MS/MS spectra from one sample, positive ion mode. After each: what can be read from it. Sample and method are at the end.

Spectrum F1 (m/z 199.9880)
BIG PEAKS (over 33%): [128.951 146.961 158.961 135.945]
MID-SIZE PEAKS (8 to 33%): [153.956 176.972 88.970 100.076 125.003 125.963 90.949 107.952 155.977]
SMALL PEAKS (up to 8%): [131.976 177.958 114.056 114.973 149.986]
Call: Reads as inorganic or metal-containing ion. Retention 4.7 min.

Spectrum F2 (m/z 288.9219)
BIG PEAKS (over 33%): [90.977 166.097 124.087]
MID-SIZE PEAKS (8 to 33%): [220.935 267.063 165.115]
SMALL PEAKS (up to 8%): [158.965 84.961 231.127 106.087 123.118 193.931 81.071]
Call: Reads as inorganic or metal-containing ion. Retention 4.7 min.

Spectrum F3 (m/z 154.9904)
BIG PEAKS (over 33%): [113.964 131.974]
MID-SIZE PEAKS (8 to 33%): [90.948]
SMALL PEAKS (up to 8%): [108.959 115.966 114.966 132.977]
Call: Reads as inorganic or metal-containing ion. Retention 4.8 min.

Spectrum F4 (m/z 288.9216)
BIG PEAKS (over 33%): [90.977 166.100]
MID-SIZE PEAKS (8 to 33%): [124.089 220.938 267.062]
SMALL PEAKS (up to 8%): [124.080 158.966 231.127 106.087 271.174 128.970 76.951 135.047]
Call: Reads as inorganic or metal-containing ion. Retention 4.8 min.

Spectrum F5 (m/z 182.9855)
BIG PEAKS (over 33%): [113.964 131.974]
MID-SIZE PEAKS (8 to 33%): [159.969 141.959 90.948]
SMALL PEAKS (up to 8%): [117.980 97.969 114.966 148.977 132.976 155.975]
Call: Reads as inorganic or metal-containing ion. Retention 4.7 min.

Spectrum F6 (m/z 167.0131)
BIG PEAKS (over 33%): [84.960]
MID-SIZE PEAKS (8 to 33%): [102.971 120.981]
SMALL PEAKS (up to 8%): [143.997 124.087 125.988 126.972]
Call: Reads as inorganic or metal-containing ion. Retention 4.6 min.

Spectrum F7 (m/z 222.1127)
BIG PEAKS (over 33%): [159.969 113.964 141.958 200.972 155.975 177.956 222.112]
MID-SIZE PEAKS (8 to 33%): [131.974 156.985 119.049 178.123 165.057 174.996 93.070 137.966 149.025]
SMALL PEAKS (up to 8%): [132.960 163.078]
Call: Best ion formula, uncertain: C12H16NO3+. This spectrum alone may not be enough to confirm it. Much of the strong signal is not assigned to this ion. Retention 4.7 min.

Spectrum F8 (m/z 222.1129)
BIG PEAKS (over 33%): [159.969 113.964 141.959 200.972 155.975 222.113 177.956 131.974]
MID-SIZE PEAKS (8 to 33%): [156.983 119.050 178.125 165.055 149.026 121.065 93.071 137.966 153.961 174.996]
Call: Best ion formula, uncertain: C12H16NO3+. This spectrum alone may not be enough to confirm it. Much of the strong signal is not assigned to this ion. Retention 4.6 min.

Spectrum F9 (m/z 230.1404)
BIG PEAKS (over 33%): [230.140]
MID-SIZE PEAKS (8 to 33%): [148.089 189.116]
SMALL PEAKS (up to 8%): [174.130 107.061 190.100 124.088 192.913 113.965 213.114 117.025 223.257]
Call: Ion formula C12H16N5+; adduct and structure open. This scan alone may not settle the call. Retention 4.7 min.

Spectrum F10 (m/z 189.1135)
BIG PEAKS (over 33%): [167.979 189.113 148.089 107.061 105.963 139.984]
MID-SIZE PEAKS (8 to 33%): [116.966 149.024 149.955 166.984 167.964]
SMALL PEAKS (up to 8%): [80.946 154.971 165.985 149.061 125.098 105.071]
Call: Best ion formula, uncertain: C10H13N4+. Possibly formed in the source. Much of the strong signal is not assigned to this ion. Retention 4.7 min.

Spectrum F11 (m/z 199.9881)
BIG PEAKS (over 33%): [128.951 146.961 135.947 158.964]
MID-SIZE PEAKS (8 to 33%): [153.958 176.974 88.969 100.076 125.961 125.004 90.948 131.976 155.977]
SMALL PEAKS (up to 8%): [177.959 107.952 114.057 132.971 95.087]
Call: Reads as inorganic or metal-containing ion. Retention 4.8 min.

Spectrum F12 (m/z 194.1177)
BIG PEAKS (over 33%): [194.117 [C11H16NO2+ precursor] 135.044 [C8H7O2+ loss of C3H9N]]
MID-SIZE PEAKS (8 to 33%): [113.964 131.974]
SMALL PEAKS (up to 8%): [136.047 107.049 [C7H7O+ loss of C4H9NO] 149.961 89.060 172.977 111.969 90.948 125.964 126.972 109.959 138.066]
Call: Best ion formula, uncertain: C11H16NO2+. Retention 4.9 min.
Possible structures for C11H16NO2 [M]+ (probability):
- (4-carboxyphenyl)methyl-trimethylazanium, C[N+](C)(C)Cc1ccc(C(=O)O)cc1: 0.12
- other: 0.88

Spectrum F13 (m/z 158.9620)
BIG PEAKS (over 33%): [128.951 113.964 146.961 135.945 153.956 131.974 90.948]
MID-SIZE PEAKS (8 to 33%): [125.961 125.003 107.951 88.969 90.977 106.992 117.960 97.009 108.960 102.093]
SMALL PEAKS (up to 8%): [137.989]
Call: Reads as inorganic or metal-containing ion. Retention 4.7 min.

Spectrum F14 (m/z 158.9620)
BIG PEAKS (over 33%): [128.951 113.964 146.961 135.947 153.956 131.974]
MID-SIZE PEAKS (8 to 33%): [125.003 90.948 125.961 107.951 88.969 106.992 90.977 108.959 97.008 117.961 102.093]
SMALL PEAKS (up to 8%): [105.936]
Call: Reads as inorganic or metal-containing ion. Retention 4.7 min.

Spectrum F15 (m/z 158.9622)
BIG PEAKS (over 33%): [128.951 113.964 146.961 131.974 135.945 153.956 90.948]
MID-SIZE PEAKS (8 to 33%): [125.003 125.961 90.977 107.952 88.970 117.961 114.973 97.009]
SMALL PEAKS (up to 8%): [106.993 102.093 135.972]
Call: Reads as inorganic or metal-containing ion. Retention 4.8 min.

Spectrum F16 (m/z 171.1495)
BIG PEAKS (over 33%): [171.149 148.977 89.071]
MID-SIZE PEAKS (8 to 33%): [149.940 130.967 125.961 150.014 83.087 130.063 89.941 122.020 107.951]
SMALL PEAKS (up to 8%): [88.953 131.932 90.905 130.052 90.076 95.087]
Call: Ion formula C9H19N2O+; adduct and structure open. This scan alone may not settle the call. Retention 4.8 min.

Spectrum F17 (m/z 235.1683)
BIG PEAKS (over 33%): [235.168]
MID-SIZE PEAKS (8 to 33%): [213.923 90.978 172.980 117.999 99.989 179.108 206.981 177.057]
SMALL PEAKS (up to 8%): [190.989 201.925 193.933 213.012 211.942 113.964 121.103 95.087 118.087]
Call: Unassigned. Retention 4.9 min.

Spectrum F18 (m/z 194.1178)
BIG PEAKS (over 33%): [194.118 [C11H16NO2+ precursor] 135.044 [C8H7O2+ loss of C3H9N]]
MID-SIZE PEAKS (8 to 33%): [113.964 131.974]
SMALL PEAKS (up to 8%): [136.047 107.050 [C7H7O+ loss of C4H9NO] 109.959 149.962 90.948 89.060 138.066 166.086 172.977 131.951 111.969]
Call: Best ion formula, uncertain: C11H16NO2+. Retention 4.7 min.
Possible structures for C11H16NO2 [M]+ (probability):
- (4-carboxyphenyl)methyl-trimethylazanium, C[N+](C)(C)Cc1ccc(C(=O)O)cc1: 0.12
- other: 0.88

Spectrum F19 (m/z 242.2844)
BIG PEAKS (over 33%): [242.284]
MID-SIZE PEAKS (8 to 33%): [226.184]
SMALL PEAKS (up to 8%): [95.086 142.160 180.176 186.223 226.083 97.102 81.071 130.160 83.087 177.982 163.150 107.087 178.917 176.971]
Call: Ion formula C16H36N+; adduct and structure open. This scan alone may not settle the call. Retention 4.8 min.

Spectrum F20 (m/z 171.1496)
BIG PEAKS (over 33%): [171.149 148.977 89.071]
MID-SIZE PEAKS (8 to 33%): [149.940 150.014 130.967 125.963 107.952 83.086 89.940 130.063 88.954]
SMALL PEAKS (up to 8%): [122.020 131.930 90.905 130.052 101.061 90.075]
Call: Ion formula C9H19N2O+; adduct and structure open. This scan alone may not settle the call. Much of the strong signal is not assigned to this ion. Retention 4.7 min.

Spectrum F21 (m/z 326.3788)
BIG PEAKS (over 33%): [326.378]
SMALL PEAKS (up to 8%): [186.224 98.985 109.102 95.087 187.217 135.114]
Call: Best ion formula, uncertain: C22H48N+. Retention 4.8 min.

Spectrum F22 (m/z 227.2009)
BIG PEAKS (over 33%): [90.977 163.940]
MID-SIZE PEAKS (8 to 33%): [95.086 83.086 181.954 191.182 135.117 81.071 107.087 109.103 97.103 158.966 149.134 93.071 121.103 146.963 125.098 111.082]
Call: Ion formula C14H27O2+; adduct and structure open. This scan alone may not settle the call. Much of the strong signal is not assigned to this ion. Retention 4.8 min.

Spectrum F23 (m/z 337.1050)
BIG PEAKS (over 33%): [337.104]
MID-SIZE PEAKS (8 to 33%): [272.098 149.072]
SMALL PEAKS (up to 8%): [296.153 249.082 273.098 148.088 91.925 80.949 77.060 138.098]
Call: Small ions: 148.088 C8H10N3+, 77.060 C3H9O2+. Retention 4.8 min.

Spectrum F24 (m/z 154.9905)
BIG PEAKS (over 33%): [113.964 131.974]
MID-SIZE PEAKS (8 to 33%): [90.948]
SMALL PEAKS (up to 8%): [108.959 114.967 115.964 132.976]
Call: Reads as inorganic or metal-containing ion. Retention 4.7 min.

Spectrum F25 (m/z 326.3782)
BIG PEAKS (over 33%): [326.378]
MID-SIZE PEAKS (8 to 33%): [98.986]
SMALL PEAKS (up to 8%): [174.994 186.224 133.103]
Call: Best ion formula, uncertain: C22H48N+. Retention 4.7 min.

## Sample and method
Source: Homo sapiens
Instrument: Q Exactive
Preparation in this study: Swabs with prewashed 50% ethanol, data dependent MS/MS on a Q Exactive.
Sample metadata: extract: 50% ethanol swab; material: skin or object surface swab
Project: MS Group 4 Person 4.1 through 4.4
